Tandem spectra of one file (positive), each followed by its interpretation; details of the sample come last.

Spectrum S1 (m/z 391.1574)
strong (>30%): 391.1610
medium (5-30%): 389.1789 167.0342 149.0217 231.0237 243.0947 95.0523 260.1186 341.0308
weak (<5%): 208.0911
Formula: undetermined. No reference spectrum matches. RT = 1.8 min

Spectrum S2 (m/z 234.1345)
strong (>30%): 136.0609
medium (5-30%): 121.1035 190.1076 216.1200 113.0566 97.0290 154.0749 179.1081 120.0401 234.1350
Candidate ion formulas, none certain: C10H20NO5+ (score 0.48, explains 39%). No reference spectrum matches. RT = 1.3 min

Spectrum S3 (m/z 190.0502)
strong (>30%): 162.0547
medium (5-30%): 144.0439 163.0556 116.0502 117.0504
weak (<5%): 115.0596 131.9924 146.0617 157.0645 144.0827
Losses from the precursor: CO to 162.0547, CH2O2 to 144.0439, C2H2O3 to 116.0502. Tentative composition C10H8NO3+. This spectrum alone may not be enough to confirm it. Confidence 0.72. RT = 1.2 min.
Structure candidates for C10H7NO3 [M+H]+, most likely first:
- Kynurenic acid, O=C(O)c1cc(=O)c2ccccc2[nH]1 (0.19)
- 8-hydroxy-2-quinolinecarboxylic acid, O=C(O)c1ccc2cccc(O)c2n1 (0.06)
- something else (0.75)

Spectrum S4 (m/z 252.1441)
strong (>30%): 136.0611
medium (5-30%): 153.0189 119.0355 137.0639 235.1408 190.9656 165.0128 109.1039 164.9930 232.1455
Tentative composition C11H18N5O2+. This scan alone may not settle the call. Confidence 0.54. RT = 1.3 min

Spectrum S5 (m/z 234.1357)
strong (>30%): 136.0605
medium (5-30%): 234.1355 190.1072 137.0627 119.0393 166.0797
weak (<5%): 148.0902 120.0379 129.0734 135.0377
Formula: undetermined. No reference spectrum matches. RT = 1.5 min

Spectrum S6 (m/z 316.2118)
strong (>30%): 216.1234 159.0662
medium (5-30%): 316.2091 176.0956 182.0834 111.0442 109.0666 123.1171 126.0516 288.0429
Main product ions: 216.1234 C10H18NO4+, 123.1171 C9H15+, 111.0442 C6H7O2+. Ion C16H30NO5+, likely [M+H]+ of C16H29NO5; structure open. Confidence 0.74. RT = 1.5 min.
Structure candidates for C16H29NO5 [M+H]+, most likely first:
- COC(=O)CCC(=O)OCCN1C(C)(C)CC(O)CC1(C)C (0.38)
- C=C(CC(=O)OC)OOCCN1C(C)(C)CC(O)CC1(C)C (0.16)
- something else (0.46)

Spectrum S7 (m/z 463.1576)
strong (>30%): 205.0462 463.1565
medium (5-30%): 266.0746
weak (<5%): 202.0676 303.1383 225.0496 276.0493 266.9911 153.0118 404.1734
Ion C21H28NaO10+, likely [M+Na]+ of C21H28O10; structure open. This scan alone may not settle the call. Confidence 0.77. RT = 2.2 min.
Structure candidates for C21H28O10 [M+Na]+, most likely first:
- COc1cc(C(O)C(CO)Oc2c(OC)cc(C(O)C(O)CO)cc2OC)ccc1O (0.28)
- something else (0.72)

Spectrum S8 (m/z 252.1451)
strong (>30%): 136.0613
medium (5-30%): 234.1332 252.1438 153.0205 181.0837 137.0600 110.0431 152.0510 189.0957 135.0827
Losses from the precursor: H2O to 234.1332. Peaks explained: 234.1332 C11H16N5O+, 137.0600 C8H9O2+, 136.0613 C5H6N5+. Tentative composition C11H18N5O2+. Confidence 0.54. RT = 1.3 min

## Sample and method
Organism: Acer (maple)
Acquired on: maXis
Material: maple leaves
Extract: DCM:MeOH 2:1
Method: maXis Q-TOF, C18, positive ESI
Dataset: 3DAtta texana fungus garden
